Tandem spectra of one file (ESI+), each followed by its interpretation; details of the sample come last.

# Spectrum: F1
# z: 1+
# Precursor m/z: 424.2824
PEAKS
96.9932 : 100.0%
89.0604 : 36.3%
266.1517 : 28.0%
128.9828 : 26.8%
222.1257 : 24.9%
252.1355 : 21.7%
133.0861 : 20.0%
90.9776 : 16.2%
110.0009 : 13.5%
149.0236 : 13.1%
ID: Ion C22H43KNO4+, likely [M+K]+ of C22H43NO4; structure open. Another ion of the same compound would help confirm this. Confidence 0.75. RT = 20.7 min Collision energy 30.
Annotated peaks: 96.9932 C4HO3+; 110.0009 C3H5KNO+; 222.1257 C11H21KNO+; 266.1517 C13H25KNO2+

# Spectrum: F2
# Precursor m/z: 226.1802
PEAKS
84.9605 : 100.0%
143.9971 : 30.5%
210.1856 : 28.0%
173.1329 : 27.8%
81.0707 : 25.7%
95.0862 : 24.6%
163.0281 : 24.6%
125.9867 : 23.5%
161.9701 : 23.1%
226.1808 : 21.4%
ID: Best ion formula, uncertain: C13H24NO2+. Some main peaks are unassigned, so the spectrum may be mixed. RT = 20.7 min Collision energy 30.

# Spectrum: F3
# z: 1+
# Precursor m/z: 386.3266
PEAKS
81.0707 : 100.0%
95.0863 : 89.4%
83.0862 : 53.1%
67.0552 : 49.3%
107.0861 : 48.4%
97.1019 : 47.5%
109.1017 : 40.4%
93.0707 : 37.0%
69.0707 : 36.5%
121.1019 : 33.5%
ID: Best ion formula, uncertain: C22H44NO4+. Confidence 0.81. RT = 20.7 min Collision energy 30.
Annotated peaks: 67.0552 C5H7+; 69.0707 C5H9+; 81.0707 C6H9+; 83.0862 C6H11+; 93.0707 C7H9+; 95.0863 C7H11+; 97.1019 C7H13+; 107.0861 C8H11+; 109.1017 C8H13+; 121.1019 C9H13+

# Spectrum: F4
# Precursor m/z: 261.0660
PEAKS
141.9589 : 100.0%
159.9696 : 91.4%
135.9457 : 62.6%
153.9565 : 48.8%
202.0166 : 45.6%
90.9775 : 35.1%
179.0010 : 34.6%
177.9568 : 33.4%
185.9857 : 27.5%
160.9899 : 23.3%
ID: Likely iron adduct ion: FeC9H19NO4+. Confidence 0.83. RT = 20.8 min Collision energy 30.

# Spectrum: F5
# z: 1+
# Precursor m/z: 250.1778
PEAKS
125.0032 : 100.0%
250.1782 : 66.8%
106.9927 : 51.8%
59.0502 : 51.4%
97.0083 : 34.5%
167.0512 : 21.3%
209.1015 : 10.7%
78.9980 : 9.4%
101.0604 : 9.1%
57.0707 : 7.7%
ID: The ion is C13H25NNaO2+. Another ion of the same compound would help confirm this. Some main peaks are unassigned, so the spectrum may be mixed. RT = 20.8 min Collision energy 30.

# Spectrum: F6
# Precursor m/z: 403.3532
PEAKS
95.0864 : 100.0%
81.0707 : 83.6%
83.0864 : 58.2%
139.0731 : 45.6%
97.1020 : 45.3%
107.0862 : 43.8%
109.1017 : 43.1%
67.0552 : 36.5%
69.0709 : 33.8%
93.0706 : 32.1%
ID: Ion C22H47N2O4+, likely [M+NH4]+ of C22H43NO4; structure open. Another ion of the same compound would help confirm this. Confidence 0.71. RT = 20.8 min Collision energy 30.
Annotated peaks: 67.0552 C5H7+; 69.0709 C5H9+; 81.0707 C6H9+; 83.0864 C6H11+; 93.0706 C7H9+; 95.0864 C7H11+; 97.1020 C7H13+; 107.0862 C8H11+; 109.1017 C8H13+

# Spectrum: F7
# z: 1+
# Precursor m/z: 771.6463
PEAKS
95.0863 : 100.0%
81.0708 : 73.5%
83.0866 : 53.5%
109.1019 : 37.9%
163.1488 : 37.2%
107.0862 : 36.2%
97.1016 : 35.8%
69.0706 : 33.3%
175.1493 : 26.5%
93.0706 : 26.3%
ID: No formula scored well. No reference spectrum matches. RT = 20.8 min Collision energy 30.

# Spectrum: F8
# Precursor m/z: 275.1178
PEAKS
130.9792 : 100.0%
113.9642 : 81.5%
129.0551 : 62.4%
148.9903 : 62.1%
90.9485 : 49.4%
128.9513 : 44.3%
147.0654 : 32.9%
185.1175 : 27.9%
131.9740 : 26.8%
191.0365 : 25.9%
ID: Likely iron adduct ion: FeC11H25NO3+. Confidence 0.91. RT = 20.9 min Collision energy 30.

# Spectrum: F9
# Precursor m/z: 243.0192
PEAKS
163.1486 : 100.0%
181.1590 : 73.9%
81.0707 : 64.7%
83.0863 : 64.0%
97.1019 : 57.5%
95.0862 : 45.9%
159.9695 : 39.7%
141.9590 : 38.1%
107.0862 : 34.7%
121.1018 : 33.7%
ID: Likely inorganic or metal-containing ion. A better scan would help confirm this. Confidence 0.78. The spectrum may be mixed. RT = 20.9 min Collision energy 30.

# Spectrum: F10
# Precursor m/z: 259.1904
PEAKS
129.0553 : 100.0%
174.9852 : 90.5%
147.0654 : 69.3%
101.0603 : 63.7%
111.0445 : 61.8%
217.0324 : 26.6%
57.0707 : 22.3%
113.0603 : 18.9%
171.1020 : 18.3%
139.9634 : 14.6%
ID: Tentatively dibutyladipate, CCCCOC(=O)CCCCC(=O)OCCCC (C14H26O4, [M+H]+). Class: Fatty Acyls. Confidence 0.54. RT = 20.9 min Collision energy 30.
Candidates for C14H26O4 [M+H]+, with the chance of each: 0.54 dibutyladipate, CCCCOC(=O)CCCCC(=O)OCCCC; 0.19 Diisobutyl adipate, CC(C)COC(=O)CCCCC(=O)OCC(C)C; 0.27 none of these
Annotated peaks: 57.0707 C4H9+; 101.0603 C5H9O2+; 111.0445 C6H7O2+; 113.0603 C6H9O2+; 129.0553 C6H9O3+; 147.0654 C6H11O4+; 171.1020 C9H15O3+

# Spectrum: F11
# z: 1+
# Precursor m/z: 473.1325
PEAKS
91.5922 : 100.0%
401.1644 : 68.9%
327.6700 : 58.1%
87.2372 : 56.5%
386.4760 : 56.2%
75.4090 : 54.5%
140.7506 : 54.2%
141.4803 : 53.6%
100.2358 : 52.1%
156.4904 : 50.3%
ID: The ion is C21H26KN2O8+. Another ion of the same compound would help confirm this. Some main peaks are unassigned, so the spectrum may be mixed. RT = 20.9 min Collision energy 30.

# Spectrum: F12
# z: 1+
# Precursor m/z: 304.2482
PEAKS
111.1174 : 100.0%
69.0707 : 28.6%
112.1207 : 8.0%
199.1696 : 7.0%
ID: [M+NH4]+ of C16H30O4, probably 2,2,4-Trimethyl-1,3-pentadienol diisobutyrate, CC(C)C(=O)OCC(C)(C)C(OC(=O)C(C)C)C(C)C. Class: Carboxylic acids and derivatives. Confidence 0.87. RT = 21.1 min Collision energy 30.
Candidates for C16H30O4 [M+NH4]+, with the chance of each: 0.87 2,2,4-Trimethyl-1,3-pentadienol diisobutyrate, CC(C)C(=O)OCC(C)(C)C(OC(=O)C(C)C)C(C)C; 0.04 (3-butanoyloxy-2,2,4-trimethylpentyl) butanoate, CCCC(=O)OCC(C)(C)C(OC(=O)CCC)C(C)C; 0.09 none of these
Annotated peaks: 69.0707 C5H9+; 111.1174 C8H15+; 199.1696 C12H23O2+

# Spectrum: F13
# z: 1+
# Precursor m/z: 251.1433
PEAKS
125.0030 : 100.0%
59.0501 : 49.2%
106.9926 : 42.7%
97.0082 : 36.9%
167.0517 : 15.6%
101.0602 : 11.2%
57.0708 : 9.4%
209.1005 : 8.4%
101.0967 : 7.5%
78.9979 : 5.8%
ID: No formula scored well. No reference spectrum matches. RT = 21.1 min Collision energy 30.

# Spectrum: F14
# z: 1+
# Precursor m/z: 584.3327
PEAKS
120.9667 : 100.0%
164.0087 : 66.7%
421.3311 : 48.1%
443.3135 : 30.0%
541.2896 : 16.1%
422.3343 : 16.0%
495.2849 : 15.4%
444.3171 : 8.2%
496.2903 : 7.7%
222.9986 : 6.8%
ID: The ion is C28H52NNaO8P+. Class: Glycerophospholipids. Confidence 0.90. RT = 21.2 min Collision energy 30.
Annotated peaks: 164.0087 C2H8NNaO4P+; 222.9986 C4H9NaO7P+; 421.3311 C24H46NaO4+; 443.3135 C26H44NaO4+; 495.2849 C25H45NaO6P+

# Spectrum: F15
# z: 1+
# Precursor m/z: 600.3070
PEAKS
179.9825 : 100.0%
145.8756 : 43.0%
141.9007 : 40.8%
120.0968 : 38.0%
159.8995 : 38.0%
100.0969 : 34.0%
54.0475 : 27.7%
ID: The ion is C28H52KNO8P+. Another ion of the same compound would help confirm this. RT = 21.2 min Collision energy 30.

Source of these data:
Source given for the study: Reticulitermes speratus
Acquired on: Q Exactive
Sample: isolate: SMC_MT552; tissue: Soldier midgut content; organism: Reticulitermes speratus
